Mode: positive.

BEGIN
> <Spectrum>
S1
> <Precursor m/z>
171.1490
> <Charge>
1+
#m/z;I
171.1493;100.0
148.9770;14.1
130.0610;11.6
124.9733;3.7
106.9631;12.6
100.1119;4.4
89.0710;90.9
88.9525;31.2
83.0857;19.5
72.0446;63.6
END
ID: [M+H]+ of C9H18N2O; best candidate, uncertain: 3-Cyclohexyl-1,1-dimethylurea, CN(C)C(=O)NC1CCCCC1. Estimated probability 0.55. It comes off at 466 s.
Candidates for C9H18N2O [M+H]+, with the chance of each: 3-Cyclohexyl-1,1-dimethylurea, CN(C)C(=O)NC1CCCCC1 55%; something else 45%
Peaks: 72.0446 C3H6NO+ (loss of C6H13N); 83.0857 C6H11+ (loss of C3H8N2O); 89.0710 C3H9N2O+ (loss of C6H10); 100.1119 C6H14N+ (loss of C3H5NO); 171.1493 precursor

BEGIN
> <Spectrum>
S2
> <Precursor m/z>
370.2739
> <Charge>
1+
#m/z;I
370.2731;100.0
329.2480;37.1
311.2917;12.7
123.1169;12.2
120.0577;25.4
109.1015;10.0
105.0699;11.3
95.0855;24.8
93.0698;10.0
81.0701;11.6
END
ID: Tentative composition C24H36NO2+. This ion alone may not settle the call. Estimated probability 0.87. It comes off at 466 s.
Peaks: 81.0701 C6H9+; 93.0698 C7H9+; 95.0855 C7H11+; 105.0699 C8H9+; 109.1015 C8H13+; 120.0577 C8H8O+•; 123.1169 C9H15+; 329.2480 C22H33O2+ (loss of C2H3N); 370.2731 precursor

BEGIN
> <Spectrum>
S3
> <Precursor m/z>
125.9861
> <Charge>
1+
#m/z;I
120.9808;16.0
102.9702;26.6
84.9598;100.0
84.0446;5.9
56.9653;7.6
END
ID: Likely calcium adduct ion: CaC3H4NO2+. Estimated probability 0.65. It comes off at 467 s.

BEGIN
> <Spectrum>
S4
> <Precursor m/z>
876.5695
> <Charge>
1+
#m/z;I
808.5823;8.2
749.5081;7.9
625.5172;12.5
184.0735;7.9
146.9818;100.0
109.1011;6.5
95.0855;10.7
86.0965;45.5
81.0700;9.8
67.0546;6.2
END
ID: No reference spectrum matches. No confident formula. Low-mass fragments fit 109.1011 C8H13+, 95.0855 C7H11+, 86.0965 C5H12N+, 81.0700 C6H9+, 67.0546 C5H7+. It comes off at 467 s.

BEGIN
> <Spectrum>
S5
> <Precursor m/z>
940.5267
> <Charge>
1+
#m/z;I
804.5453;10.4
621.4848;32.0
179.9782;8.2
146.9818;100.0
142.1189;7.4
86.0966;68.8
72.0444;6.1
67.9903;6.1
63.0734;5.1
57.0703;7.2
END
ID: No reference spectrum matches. No confident formula. Low-mass fragments fit 86.0966 C5H12N+, 72.0444 C3H6NO+, 57.0703 C4H9+. Commonly read as 86.0966 (leucine or isoleucine immonium), though other structures fit. It comes off at 468 s.

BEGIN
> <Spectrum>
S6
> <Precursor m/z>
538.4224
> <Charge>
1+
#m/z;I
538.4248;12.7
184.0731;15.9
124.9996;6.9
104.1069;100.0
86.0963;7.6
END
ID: C28H61NO6P+; most likely C28H60NO6P as [M+H]+. No structure assigned. Estimated probability 0.88. It comes off at 469 s.
Peaks: 86.0963 C5H12N+; 104.1069 C5H14NO+; 124.9996 C2H6O4P+; 184.0731 C5H15NO4P+; 538.4248 precursor

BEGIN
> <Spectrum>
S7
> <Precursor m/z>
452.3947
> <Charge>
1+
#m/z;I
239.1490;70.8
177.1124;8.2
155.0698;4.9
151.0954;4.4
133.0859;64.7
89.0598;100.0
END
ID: Tentatively CCCCCCCCCCCCCCOCCOCCOCCOCCOCCO or a related isomer (C24H50O6, [M+NH4]+). Estimated probability 0.57. It comes off at 470 s.
Candidates for C24H50O6 [M+NH4]+, with the chance of each: CCCCCCCCCCCCCCOCCOCCOCCOCCOCCO 57%; something else 43%
Peaks: 155.0698 C8H11O3+; 239.1490 C10H23O6+

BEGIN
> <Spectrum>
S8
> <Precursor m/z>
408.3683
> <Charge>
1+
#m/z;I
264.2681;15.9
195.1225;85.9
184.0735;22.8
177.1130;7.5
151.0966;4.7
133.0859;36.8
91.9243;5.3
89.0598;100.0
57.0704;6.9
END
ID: Tentatively 2-[2-[2-(2-tetradecoxyethoxy)ethoxy]ethoxy]ethanol, CCCCCCCCCCCCCCOCCOCCOCCOCCO or a related isomer (C22H46O5, [M+NH4]+). Estimated probability 0.63. It comes off at 471 s.
Candidates for C22H46O5 [M+NH4]+, with the chance of each: 2-[2-[2-(2-tetradecoxyethoxy)ethoxy]ethoxy]ethanol, CCCCCCCCCCCCCCOCCOCCOCCOCCO 63%; something else 37%
Peaks: 57.0704 C4H9+; 151.0966 C6H15O4+; 195.1225 C8H19O5+
